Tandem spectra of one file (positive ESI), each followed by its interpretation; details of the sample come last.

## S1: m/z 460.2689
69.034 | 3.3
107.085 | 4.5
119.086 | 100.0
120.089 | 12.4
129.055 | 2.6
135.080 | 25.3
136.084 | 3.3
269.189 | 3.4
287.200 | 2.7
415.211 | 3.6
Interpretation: By mass alone: 119.086 C9H11+. No confident formula. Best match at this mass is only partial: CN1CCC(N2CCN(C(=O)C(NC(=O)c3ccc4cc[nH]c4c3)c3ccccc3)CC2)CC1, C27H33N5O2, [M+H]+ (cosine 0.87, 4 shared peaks). RT = 4.8 min

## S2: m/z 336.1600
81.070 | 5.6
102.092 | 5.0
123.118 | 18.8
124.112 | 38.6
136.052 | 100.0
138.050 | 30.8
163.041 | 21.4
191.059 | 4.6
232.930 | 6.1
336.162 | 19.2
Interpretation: By mass alone: 124.112 C8H14N+, 102.092 C5H12NO+, 81.070 C6H9+. No confident formula. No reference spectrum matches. RT = 4.6 min

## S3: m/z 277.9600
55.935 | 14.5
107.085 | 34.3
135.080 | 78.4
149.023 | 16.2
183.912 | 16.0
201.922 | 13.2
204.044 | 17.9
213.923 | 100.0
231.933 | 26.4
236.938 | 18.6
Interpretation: Likely inorganic or metal-containing ion. RT = 4.8 min

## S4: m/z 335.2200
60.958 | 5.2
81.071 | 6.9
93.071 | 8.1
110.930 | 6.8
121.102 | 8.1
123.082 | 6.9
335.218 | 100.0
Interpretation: Ion formula C18H32NaO4+; adduct and structure open. This scan alone may not settle the call. RT = 4.7 min

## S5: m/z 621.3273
121.102 | 11.2
147.117 | 22.4 [C11H15+]
157.101 | 26.9 [C12H13+]
159.117 | 15.0 [C12H15+]
171.118 | 7.6
253.194 | 100.0 [C19H25+]
254.198 | 26.0
255.213 | 13.0
271.204 | 36.5 [C19H27O+]
447.247 | 9.1
Interpretation: Best ion formula, uncertain: C33H49O11+. RT = 4.6 min

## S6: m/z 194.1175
58.065 | 5.1 [C3H8N+]
95.049 | 72.1 [C6H7O+ (C5H9NO lost)]
113.964 | 9.6
123.080 | 9.6 [C8H11O+ (C3H5NO lost)]
131.974 | 6.0
135.044 | 15.9 [C8H7O2+ (C3H9N lost)]
149.060 | 23.7 [C9H9O2+ (C2H7N lost)]
167.070 | 100.0
168.074 | 5.3
194.117 | 30.2 [C11H16NO2+ (precursor)]
Interpretation: Ion formula C11H16NO2+; adduct and structure open. RT = 4.7 min

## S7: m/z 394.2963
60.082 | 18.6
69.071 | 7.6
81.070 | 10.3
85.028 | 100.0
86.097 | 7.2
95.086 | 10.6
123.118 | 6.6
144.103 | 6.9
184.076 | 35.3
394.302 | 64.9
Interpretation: Tentative formulas, best first: C23H40NO4+ (score 0.60, explains 69%). Assuming C23H40NO4+: fragment formulas: 184.076 C12H10NO+, 95.086 C7H11+, 86.097 C5H12N+, 85.028 C4H5O2+, 81.070 C6H9+, 69.071 C5H9+, 60.082 C3H10N+. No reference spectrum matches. RT = 4.7 min

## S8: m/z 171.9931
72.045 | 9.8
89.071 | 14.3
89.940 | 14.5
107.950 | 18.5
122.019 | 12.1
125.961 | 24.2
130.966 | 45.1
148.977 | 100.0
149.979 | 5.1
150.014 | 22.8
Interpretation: Likely inorganic or metal-containing ion. RT = 4.7 min

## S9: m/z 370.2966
57.071 | 5.4 [C4H9+]
60.081 | 5.5 [C3H10N+]
71.086 | 4.5 [C5H11+]
81.070 | 10.4 [C6H9+]
83.086 | 4.1 [C6H11+]
85.028 | 100.0 [C4H5O2+]
86.032 | 5.4
95.086 | 9.2 [C7H11+]
124.088 | 16.2
370.295 | 36.0 [C21H40NO4+ (precursor)]
Interpretation: Ion C21H40NO4+, likely [M]+ of C21H40NO4; structure open. Likely class: Fatty Acyls. RT = 4.6 min

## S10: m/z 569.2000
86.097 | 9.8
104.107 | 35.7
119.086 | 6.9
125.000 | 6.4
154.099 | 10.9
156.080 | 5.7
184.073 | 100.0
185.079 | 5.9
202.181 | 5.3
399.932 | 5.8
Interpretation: By mass alone: 119.086 C9H11+, 104.107 C5H14NO+, 86.097 C5H12N+. Often a marker: 104.107 (choline); isomers are possible. No confident formula. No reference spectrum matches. RT = 4.8 min

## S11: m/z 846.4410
69.034 | 4.1 [C4H5O+]
107.085 | 3.9
119.086 | 100.0 [C9H11+]
120.089 | 8.5
129.055 | 3.1
135.080 | 28.8 [C9H11O+]
136.084 | 3.0
281.137 | 5.4 [C15H21O5+]
415.211 | 13.2 [C24H31O6+]
416.215 | 4.1
Interpretation: Best ion formula, uncertain: C48H64NO12+. Another ion of the same compound would help confirm this. RT = 4.8 min

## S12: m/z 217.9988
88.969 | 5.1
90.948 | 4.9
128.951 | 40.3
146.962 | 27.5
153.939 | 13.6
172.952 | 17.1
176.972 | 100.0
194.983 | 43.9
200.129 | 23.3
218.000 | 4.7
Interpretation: Likely inorganic or metal-containing ion. RT = 4.6 min

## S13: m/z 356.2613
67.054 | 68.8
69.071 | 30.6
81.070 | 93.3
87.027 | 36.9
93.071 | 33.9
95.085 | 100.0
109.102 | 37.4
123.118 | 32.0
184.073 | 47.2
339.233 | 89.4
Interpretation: By mass alone: 95.085 C7H11+, 93.071 C7H9+, 81.070 C6H9+, 69.071 C5H9+, 67.054 C5H7+. No confident formula. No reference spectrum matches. RT = 4.8 min

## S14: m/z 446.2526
69.034 | 4.0
107.085 | 6.5 [C8H11+]
119.086 | 100.0 [C9H11+]
120.089 | 11.1
129.055 | 2.9
133.065 | 9.6 [C9H9O+]
135.080 | 32.3 [C9H11O+]
136.086 | 2.5
281.143 | 3.0
415.211 | 4.0 [C24H31O6+ (CH5N lost)]
Interpretation: Ion C25H36NO6+, likely [M+NH4]+ of C25H32O6; structure open. RT = 4.8 min.
Candidates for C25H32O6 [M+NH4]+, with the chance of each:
- Cc1ccc(C2OC(C(O)CO)C3OC(c4ccc(C)c(C)c4)OC(C)C3O2)cc1C, p=0.13
- Cc1ccc(C2OC3COC(c4ccc(C(C)C)cc4)OC3C(C(O)CO)O2)cc1C, p=0.09
- Cc1ccc(C2OCC3OC(c4ccc(C(C)C)cc4)OC(C(O)CO)C3O2)cc1C, p=0.05
- not listed, p=0.73

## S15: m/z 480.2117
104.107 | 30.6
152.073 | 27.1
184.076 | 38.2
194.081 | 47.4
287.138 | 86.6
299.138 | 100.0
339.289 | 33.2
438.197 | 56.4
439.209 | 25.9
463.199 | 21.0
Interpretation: By mass alone: 104.107 C5H14NO+. Often a marker: 104.107 (choline); isomers are possible. No confident formula. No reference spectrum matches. RT = 4.8 min

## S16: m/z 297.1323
69.034 | 12.1 [C4H5O+]
83.050 | 4.2 [C5H7O+]
95.086 | 3.2
107.085 | 8.7 [C8H11+]
111.045 | 3.3
129.055 | 6.2 [C6H9O3+]
133.065 | 100.0 [C9H9O+]
134.070 | 11.6
135.080 | 16.3 [C9H11O+]
232.932 | 3.4
Interpretation: Best ion formula, uncertain: C15H21O6+. RT = 4.8 min

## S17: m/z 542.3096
104.108 | 18.5 [C5H14NO+]
174.079 | 15.3
184.073 | 51.0 [C5H15NO4P+]
264.268 | 100.0 [C18H34N+]
265.275 | 18.4
342.278 | 23.9 [C23H36NO+]
360.295 | 18.8
408.311 | 30.0
426.330 | 15.2
458.266 | 29.2 [C23H41NO6P+ (CH8O4 lost)]
Interpretation: Best ion formula, uncertain: C24H49NO10P+. This scan alone may not settle the call. RT = 4.7 min

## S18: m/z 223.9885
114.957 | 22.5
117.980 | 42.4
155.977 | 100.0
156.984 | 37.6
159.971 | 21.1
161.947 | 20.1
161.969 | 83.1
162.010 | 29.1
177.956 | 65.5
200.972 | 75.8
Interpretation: Likely inorganic or metal-containing ion. RT = 4.8 min

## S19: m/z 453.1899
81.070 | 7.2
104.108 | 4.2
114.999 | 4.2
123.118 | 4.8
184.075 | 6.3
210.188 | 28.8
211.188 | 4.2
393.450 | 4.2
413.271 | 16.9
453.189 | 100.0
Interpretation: By mass alone: 104.108 C5H14NO+, 81.070 C6H9+. No confident formula. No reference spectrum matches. RT = 4.6 min

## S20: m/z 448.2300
69.034 | 4.7 [C4H5O+]
133.065 | 100.0 [C9H9O+]
134.068 | 8.9
147.119 | 5.5
161.133 | 4.2 [C12H17+]
255.210 | 27.7 [C19H27+]
256.217 | 5.0
273.221 | 8.6 [C19H29O+]
279.126 | 8.0
297.132 | 11.3 [C15H21O6+]
Interpretation: Ion C24H34NO7+, likely [M+NH4]+ of C24H30O7; structure open. This scan alone may not settle the call. RT = 4.7 min

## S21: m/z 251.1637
57.070 | 70.1 [C4H9+]
81.071 | 3.7 [C6H9+]
104.108 | 3.7
105.034 | 7.2 [C7H5O+]
109.102 | 6.7
139.041 | 15.3
195.102 | 87.2 [C11H15O3+ (C4H8 lost)]
196.108 | 13.1
227.956 | 5.5
251.163 | 100.0 [C15H23O3+ (precursor)]
Interpretation: [M+H]+ of C15H22O3; best candidate, uncertain: 3,5-Di-Tert-Butyl-4-Hydroxybenzoic Acid, CC(C)(C)c1cc(C(=O)O)cc(C(C)(C)C)c1O. Likely class: Benzene and substituted derivatives. RT = 4.8 min.
Candidates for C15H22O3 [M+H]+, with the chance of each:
- 3,5-Di-Tert-Butyl-4-Hydroxybenzoic Acid, CC(C)(C)c1cc(C(=O)O)cc(C(C)(C)C)c1O, p=0.69
- not listed, p=0.31

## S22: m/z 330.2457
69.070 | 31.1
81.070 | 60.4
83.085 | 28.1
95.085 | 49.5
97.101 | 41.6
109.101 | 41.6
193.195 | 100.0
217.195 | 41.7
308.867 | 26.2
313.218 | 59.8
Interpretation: Mass differences fit NH3 to 313.218. By mass alone: 109.101 C8H13+, 97.101 C7H13+, 95.085 C7H11+, 83.085 C6H11+, 81.070 C6H9+, 69.070 C5H9+. Tentative formulas, best first: C18H36NO2S+ (score 0.38, explains 72%). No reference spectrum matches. RT = 4.7 min

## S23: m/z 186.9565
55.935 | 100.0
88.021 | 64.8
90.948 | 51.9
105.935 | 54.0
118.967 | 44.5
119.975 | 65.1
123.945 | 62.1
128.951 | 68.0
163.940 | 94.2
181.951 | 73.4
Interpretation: Likely inorganic or metal-containing ion. RT = 4.8 min

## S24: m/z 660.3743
110.060 | 57.9 [C6H8NO+]
135.117 | 12.5 [C10H15+]
192.102 | 13.6 [C11H14NO2+]
215.179 | 10.8 [C16H23+]
321.257 | 23.2 [C24H33+]
339.268 | 55.9 [C24H35O+]
340.271 | 18.2
448.321 | 100.0 [C30H42NO2+]
449.324 | 34.2
466.333 | 16.8 [C30H44NO3+]
Interpretation: Best ion formula, uncertain: C36H54NO10+. Likely class: Steroids and steroid derivatives. RT = 4.7 min

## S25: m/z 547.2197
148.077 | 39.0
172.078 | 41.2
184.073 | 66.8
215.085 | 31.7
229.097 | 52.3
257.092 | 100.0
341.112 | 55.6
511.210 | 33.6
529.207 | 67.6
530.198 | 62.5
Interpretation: Mass differences fit H2O to 529.207. No confident formula. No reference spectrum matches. RT = 4.7 min

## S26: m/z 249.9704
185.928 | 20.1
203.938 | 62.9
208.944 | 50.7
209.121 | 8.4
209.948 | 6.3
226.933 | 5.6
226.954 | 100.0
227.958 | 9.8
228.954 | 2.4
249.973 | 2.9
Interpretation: Likely inorganic or metal-containing ion. RT = 4.6 min

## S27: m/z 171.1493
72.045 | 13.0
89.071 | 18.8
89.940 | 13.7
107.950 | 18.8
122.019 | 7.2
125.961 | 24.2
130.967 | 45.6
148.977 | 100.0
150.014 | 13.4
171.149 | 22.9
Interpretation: Best ion formula, uncertain: C9H19N2O+. Much of the strong signal is not assigned to this ion. RT = 4.7 min

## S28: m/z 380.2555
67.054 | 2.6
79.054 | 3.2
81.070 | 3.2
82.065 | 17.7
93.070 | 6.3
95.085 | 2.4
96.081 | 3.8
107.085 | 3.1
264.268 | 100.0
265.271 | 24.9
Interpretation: Probably SPBP 18:1;O2, C18H38NO5P, as [M+H]+. RT = 4.8 min

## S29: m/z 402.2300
57.071 | 8.4 [C4H9+]
109.102 | 8.5 [C8H13+]
120.081 | 100.0 [C8H10N+]
121.085 | 8.2
166.087 | 13.3
184.074 | 11.8 [C12H10NO+]
195.141 | 10.6
276.323 | 6.3
356.221 | 46.2 [C22H30NO3+ (CH2O2 lost)]
357.229 | 7.7
Interpretation: Ion C23H32NO5+, likely [M+H]+ of C23H31NO5; structure open. Likely class: Carboxylic acids and derivatives. RT = 4.6 min

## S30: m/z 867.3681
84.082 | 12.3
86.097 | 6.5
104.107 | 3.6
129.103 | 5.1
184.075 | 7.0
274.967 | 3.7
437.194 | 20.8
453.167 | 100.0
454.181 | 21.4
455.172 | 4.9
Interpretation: By mass alone: 129.103 C6H13N2O+, 86.097 C5H12N+, 84.082 C5H10N+. No confident formula. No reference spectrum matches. RT = 4.8 min

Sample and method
Organism or sample type: Homo sapiens
Acquired on: Q Exactive
Preparation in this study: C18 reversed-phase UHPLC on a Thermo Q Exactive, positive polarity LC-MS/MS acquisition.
Material: blood plasma
Method: C18 RP-UHPLC, positive mode, Q Exactive
Data set: ONR HumanStudy
Tags: Sleep
